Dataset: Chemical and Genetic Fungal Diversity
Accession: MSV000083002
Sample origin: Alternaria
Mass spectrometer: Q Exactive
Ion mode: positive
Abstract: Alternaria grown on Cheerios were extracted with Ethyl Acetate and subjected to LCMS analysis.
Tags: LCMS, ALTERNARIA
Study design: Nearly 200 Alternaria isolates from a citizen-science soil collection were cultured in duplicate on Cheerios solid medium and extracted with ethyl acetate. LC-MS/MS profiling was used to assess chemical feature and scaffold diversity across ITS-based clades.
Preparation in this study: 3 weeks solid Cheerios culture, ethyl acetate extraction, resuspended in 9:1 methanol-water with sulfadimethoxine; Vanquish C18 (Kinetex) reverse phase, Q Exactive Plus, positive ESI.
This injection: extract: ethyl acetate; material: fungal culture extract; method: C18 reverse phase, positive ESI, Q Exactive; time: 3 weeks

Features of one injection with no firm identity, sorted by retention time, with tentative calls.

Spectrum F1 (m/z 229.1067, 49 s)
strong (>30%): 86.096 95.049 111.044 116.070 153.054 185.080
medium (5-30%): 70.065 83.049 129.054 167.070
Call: Mass differences fit C6H10O4 to 83.049. Small ions: 153.054 C8H9O3+, 129.054 C6H9O3+, 111.044 C6H7O2+, 95.049 C6H7O+, 86.096 C5H12N+, 83.049 C5H7O+, 70.065 C4H8N+.

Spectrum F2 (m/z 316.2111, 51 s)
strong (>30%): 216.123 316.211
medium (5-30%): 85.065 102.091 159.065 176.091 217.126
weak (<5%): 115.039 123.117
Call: Tentatively COC(=O)CCC(=O)OCCN1C(C)(C)CC(O)CC1(C)C (C16H29NO5, [M+H]+).
Ranked candidates for C16H29NO5 [M+H]+: COC(=O)CCC(=O)OCCN1C(C)(C)CC(O)CC1(C)C 0.66 | C=C(CC(=O)OC)OOCCN1C(C)(C)CC(O)CC1(C)C 0.06 | COC(=O)CCC(=O)OCCN1C(C)(C)CCC(O)C1(C)C 0.03 | other 0.25
Peaks: m/z 85.065 C5H9O+ | m/z 102.091 C5H12NO+ | m/z 115.039 C5H7O3+ | m/z 123.117 C9H15+ | m/z 159.065 C7H11O4+ | m/z 176.091 C7H14NO4+ | m/z 216.123 C10H18NO4+ | m/z 316.211 C16H30NO5+ (precursor)

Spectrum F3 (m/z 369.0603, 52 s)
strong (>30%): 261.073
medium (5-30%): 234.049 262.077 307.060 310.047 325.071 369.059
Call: Ion formula probably C20H17O3S2+.
Ranked candidates for C20H16O3S2 [M+H]+: CS(=O)(=O)c1ccc(C2=C(c3cc4ccccc4s3)C(=O)CC2)cc1 0.20 | other 0.80
Peaks: m/z 234.049 C16H10S+• | m/z 261.073 C18H13S+ | m/z 307.060 C19H15S2+ (CH2O3 lost) | m/z 310.047 C18H14OS2+• | m/z 325.071 C19H17OS2+ (CO2 lost) | m/z 369.059 C20H17O3S2+ (precursor)

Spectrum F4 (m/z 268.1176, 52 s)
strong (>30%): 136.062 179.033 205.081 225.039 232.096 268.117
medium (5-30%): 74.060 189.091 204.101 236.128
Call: Ion formula C13H18NO5+; adduct and structure open. This scan alone may not settle the call.
Peaks: m/z 74.060 C3H8NO+ | m/z 179.033 C9H7O4+ (C4H11NO lost) | m/z 189.091 C12H13O2+ (CH5NO3 lost) | m/z 204.101 C12H14NO2+ (CH2O2 + H2O lost) | m/z 232.096 C13H14NO3+ (2 H2O lost) | m/z 268.117 C13H18NO5+ (precursor)

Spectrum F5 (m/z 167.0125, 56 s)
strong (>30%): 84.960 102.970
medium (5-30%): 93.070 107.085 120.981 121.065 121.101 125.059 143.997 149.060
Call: Likely calcium adduct ion: CaC5H7N2O2+. This scan alone may not settle the call.

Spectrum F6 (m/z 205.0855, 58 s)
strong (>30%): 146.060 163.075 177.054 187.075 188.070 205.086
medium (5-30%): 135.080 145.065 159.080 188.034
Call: Ion formula C12H13O3+; adduct and structure open.
Peaks: m/z 135.080 C9H11O+ (C3H2O2 lost) | m/z 145.065 C10H9O+ (C2H4O2 lost) | m/z 159.080 C11H11O+ (CH2O2 lost) | m/z 163.075 C10H11O2+ (C2H2O lost) | m/z 177.054 C10H9O3+ (C2H4 lost) | m/z 187.075 C12H11O2+ (H2O lost) | m/z 205.086 C12H13O3+ (precursor)

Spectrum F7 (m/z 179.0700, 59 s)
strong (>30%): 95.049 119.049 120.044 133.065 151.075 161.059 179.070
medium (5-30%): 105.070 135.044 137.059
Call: C10H11O3+; most likely C10H10O3 as [M+H]+. No structure assigned.
Peaks: m/z 95.049 C6H7O+ (C4H4O2 lost) | m/z 105.070 C8H9+ (C2H2O3 lost) | m/z 119.049 C8H7O+ (C2H4O2 lost) | m/z 133.065 C9H9O+ (CH2O2 lost) | m/z 135.044 C8H7O2+ (C2H4O lost) | m/z 137.059 C8H9O2+ (C2H2O lost) | m/z 151.075 C9H11O2+ (CO lost) | m/z 161.059 C10H9O2+ (H2O lost) | m/z 179.070 C10H11O3+ (precursor)

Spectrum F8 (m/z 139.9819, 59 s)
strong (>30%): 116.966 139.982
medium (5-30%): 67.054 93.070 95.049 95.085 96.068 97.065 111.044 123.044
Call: No annotation.
